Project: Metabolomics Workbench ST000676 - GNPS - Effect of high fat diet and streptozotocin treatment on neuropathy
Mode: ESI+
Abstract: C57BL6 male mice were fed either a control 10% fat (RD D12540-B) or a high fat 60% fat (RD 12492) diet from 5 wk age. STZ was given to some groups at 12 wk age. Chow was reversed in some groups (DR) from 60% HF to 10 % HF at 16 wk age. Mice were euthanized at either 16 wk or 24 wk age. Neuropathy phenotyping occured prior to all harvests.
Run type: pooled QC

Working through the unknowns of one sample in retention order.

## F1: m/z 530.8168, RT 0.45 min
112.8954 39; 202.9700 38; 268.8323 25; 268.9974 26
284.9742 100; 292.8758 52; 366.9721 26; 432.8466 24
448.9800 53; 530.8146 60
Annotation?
Reads as inorganic or metal-containing ion.

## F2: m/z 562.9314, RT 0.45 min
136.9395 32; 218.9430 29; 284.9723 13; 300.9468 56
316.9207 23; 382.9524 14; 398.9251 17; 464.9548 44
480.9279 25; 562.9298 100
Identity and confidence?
Reads as inorganic or metal-containing ion.

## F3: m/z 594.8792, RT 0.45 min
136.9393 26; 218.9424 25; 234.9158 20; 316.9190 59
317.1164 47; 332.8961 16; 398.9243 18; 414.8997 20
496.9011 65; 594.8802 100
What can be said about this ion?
Reads as inorganic or metal-containing ion.

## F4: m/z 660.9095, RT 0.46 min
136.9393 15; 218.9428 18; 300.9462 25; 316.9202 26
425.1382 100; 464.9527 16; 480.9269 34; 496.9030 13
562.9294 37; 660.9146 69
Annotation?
Reads as inorganic or metal-containing ion.

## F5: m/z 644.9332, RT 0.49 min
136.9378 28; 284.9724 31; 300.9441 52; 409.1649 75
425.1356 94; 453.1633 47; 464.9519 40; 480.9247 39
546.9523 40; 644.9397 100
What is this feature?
Reads as inorganic or metal-containing ion.

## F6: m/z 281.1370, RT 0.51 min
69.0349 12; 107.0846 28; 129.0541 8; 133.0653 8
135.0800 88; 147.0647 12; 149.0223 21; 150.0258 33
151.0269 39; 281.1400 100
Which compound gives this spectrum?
C15H21O5+; most likely C15H20O5 as [M+H]+. No structure assigned.
Peak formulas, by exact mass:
- 281.1400 C15H21O5+ (precursor)
- 147.0647 C6H11O4+
- 135.0800 C9H11O+
- 133.0653 C9H9O+
- 129.0541 C6H9O3+
- 107.0846 C8H11+

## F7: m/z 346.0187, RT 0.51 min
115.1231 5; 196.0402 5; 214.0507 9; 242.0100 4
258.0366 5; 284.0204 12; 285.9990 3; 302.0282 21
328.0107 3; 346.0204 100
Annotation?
Reads as metal adduct ion.

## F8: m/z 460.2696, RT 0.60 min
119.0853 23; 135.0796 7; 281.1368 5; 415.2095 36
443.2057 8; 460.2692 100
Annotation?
Best ion formula, uncertain: C26H38NO6+.
Peak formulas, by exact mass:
- 460.2692 C26H38NO6+ (precursor)
- 415.2095 C24H31O6+
- 281.1368 C15H21O5+
- 135.0796 C9H11O+
- 119.0853 C9H11+
